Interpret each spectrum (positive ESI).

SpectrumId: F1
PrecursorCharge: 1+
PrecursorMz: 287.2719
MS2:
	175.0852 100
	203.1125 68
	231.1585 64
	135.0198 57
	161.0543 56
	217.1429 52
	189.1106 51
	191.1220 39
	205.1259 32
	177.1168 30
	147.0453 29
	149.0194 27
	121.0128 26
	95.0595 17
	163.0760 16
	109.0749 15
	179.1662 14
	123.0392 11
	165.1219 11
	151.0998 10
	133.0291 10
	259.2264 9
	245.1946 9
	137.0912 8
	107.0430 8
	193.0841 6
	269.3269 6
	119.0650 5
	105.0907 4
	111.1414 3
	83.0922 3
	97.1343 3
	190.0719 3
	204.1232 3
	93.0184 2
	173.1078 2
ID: Composition C21H35+; not identified further. This scan alone may not settle the call. Much of the strong signal is not assigned to this ion. Retention 28.3 min.

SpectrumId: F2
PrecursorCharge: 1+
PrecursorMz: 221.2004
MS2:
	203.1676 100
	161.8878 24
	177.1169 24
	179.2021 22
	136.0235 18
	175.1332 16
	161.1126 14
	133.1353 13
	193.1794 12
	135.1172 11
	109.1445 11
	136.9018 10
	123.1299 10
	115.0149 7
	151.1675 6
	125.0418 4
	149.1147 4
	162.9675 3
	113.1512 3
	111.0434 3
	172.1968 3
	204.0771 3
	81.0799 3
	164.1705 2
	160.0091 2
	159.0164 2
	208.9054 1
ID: Ion formula probably C14H25N2+. Much of the strong signal is not assigned to this ion. Retention 28.7 min.

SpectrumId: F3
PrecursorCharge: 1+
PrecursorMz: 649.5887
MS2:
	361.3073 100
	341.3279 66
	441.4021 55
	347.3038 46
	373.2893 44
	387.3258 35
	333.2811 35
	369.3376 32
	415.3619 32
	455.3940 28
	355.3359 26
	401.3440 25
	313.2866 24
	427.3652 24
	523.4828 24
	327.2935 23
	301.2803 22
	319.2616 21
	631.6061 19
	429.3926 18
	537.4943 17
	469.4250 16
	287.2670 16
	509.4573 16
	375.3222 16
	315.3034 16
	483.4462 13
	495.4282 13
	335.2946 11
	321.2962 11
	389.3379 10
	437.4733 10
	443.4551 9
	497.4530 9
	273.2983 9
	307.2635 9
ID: Ion formula probably C45H77O2+. This scan alone may not settle the call. Much of the strong signal is not assigned to this ion. Retention 28.4 min.

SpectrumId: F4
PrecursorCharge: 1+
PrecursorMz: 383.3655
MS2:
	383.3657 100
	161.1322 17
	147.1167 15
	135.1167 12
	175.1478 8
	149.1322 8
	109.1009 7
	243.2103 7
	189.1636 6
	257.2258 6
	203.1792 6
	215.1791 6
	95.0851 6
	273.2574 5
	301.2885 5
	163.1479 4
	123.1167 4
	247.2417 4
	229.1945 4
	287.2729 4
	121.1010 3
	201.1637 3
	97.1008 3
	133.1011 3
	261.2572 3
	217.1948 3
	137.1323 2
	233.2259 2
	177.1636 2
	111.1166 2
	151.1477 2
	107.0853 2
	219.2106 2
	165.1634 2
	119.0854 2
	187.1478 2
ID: Composition C28H47+; not identified further. Likely class: Steroids and steroid derivatives. Retention 28.6 min.
Candidates, with the chance of each: Campesterol, CC(C)C(C)CCC(C)C1CCC2C3CC=C4CC(O)CCC4(C)C3CCC12C as [M+H-H2O]+: 0.30; 6alpha-hydroxycampestanol, CC(C)C(C)CCC(C)C1CCC2C3CC(O)C4CC(O)CCC4(C)C3CCC12C as [M+H-2H2O]+: 0.04; other: 0.66
Assigned peaks: 95.0851 C7H11+; 97.1008 C7H13+; 107.0853 C8H11+; 109.1009 C8H13+; 111.1166 C8H15+; 119.0854 C9H11+; 121.1010 C9H13+; 123.1167 C9H15+; 133.1011 C10H13+; 135.1167 C10H15+; 137.1323 C10H17+; 147.1167 C11H15+; 149.1322 C11H17+; 151.1477 C11H19+; 161.1322 C12H17+; 163.1479 C12H19+; 165.1634 C12H21+; 175.1478 C13H19+; 177.1636 C13H21+; 187.1478 C14H19+; 189.1636 C14H21+; 201.1637 C15H21+; 203.1792 C15H23+; 215.1791 C16H23+; 217.1948 C16H25+; 219.2106 C16H27+; 229.1945 C17H25+; 233.2259 C17H29+; 243.2103 C18H27+; 247.2417 C18H31+; 257.2258 C19H29+; 261.2572 C19H33+; 273.2574 C20H33+; 287.2729 C21H35+ loss of C7H12; 301.2885 C22H37+ loss of C6H10; 383.3657 C28H47+ precursor

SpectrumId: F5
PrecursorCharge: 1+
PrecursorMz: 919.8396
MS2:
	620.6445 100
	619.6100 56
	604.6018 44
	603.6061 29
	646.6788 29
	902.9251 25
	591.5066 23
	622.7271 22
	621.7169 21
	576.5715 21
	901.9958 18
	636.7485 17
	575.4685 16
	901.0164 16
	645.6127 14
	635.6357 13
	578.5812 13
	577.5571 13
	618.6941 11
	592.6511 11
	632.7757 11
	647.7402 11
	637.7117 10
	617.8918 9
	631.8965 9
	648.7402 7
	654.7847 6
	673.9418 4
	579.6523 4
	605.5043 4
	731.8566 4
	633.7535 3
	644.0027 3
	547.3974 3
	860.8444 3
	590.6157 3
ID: Composition C57H111N2O6+; not identified further. Another ion of the same compound would help confirm this. Retention 28.5 min.

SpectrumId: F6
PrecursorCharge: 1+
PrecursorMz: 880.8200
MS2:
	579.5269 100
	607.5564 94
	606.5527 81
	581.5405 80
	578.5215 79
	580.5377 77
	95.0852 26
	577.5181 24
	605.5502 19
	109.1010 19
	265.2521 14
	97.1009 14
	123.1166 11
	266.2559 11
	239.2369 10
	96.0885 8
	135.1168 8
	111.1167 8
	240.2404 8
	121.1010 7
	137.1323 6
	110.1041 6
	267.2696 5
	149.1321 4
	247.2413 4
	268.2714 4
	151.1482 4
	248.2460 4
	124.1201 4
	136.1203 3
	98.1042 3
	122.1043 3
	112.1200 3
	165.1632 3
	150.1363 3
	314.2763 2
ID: Composition C55H108NO6+; not identified further. The selected precursor is its M+2 isotope peak. Retention 28.5 min.

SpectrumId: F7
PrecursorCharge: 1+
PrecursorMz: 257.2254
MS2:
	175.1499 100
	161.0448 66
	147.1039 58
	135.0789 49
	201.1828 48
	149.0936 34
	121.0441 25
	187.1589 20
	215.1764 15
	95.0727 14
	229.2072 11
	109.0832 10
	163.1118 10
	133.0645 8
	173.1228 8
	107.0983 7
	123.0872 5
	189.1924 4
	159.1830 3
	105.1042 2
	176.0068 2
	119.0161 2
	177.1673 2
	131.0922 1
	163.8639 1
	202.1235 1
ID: Composition C19H29+; not identified further. This scan alone may not settle the call. Much of the strong signal is not assigned to this ion. Retention 28.3 min.

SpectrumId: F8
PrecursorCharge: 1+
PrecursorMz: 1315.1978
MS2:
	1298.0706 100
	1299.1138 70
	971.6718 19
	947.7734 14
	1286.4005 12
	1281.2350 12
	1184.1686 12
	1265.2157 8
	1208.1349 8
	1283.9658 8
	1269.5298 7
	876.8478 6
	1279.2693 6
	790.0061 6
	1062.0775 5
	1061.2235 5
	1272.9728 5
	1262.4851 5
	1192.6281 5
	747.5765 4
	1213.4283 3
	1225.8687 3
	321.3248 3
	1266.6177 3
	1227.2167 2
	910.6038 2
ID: Composition C90H156NO4+; not identified further. Another ion of the same compound would help confirm this. Much of the strong signal is not assigned to this ion. Retention 28.3 min.

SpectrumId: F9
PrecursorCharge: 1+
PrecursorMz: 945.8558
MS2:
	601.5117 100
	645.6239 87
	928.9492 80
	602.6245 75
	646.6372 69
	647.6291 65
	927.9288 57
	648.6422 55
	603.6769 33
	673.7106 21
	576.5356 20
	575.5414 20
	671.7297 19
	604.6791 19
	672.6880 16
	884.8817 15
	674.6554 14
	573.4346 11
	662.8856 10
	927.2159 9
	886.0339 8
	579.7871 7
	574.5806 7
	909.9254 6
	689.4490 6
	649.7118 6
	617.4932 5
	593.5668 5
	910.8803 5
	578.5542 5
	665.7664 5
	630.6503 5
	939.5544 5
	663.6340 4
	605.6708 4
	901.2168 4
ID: Composition C59H113N2O6+; not identified further. Another ion of the same compound would help confirm this. Retention 28.5 min.

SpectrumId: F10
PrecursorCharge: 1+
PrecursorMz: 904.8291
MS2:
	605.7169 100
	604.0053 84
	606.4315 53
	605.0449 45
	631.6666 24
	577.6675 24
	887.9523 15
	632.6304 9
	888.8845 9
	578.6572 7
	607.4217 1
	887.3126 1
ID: Ion formula probably C57H110NO6+. Much of the strong signal is not assigned to this ion. Retention 28.5 min.

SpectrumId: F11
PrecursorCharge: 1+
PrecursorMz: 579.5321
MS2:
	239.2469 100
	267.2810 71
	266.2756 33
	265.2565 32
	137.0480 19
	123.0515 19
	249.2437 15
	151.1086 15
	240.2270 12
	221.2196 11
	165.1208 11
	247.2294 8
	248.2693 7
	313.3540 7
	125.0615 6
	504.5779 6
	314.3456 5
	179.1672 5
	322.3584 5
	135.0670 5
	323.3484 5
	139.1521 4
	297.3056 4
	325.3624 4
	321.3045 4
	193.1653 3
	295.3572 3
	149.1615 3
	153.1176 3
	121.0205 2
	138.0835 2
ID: Composition C37H71O4+; not identified further. This scan alone may not settle the call. Retention 28.5 min.

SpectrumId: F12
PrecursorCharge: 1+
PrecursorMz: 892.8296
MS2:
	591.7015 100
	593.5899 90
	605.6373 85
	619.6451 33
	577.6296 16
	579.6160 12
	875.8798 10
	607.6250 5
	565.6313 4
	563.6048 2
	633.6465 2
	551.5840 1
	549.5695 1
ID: Ion formula probably C56H110NO6+. This scan alone may not settle the call. Retention 28.8 min.

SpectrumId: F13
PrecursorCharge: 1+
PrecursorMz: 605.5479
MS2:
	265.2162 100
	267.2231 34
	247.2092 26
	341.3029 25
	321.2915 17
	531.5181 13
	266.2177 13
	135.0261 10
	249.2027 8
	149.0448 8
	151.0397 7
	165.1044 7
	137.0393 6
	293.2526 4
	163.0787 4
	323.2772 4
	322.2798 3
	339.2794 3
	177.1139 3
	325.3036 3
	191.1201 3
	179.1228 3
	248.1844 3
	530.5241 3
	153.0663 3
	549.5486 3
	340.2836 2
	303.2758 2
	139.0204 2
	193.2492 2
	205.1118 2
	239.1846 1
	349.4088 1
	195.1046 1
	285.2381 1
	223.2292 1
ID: Ion formula probably C39H73O4+. Retention 28.5 min.

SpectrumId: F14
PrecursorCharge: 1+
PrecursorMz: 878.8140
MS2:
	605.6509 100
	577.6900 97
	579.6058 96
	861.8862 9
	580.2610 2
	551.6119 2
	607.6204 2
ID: Composition C55H108NO6+; not identified further. This scan alone may not settle the call. Retention 28.6 min.

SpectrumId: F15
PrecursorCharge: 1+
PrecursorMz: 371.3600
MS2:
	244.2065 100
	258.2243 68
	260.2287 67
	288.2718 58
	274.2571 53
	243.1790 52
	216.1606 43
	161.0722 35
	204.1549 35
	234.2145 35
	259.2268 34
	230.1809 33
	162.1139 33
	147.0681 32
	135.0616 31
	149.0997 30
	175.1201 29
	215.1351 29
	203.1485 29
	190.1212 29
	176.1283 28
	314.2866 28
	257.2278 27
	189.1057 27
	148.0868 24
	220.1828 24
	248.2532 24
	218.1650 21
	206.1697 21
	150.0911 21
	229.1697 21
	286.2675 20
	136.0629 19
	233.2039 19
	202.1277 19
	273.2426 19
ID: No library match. Formula: undetermined. Small ions: 150.0911 C9H12NO+, 148.0868 C8H10N3+. Retention 28.9 min.

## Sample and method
Acquired on: LTQ Velos ETD
Study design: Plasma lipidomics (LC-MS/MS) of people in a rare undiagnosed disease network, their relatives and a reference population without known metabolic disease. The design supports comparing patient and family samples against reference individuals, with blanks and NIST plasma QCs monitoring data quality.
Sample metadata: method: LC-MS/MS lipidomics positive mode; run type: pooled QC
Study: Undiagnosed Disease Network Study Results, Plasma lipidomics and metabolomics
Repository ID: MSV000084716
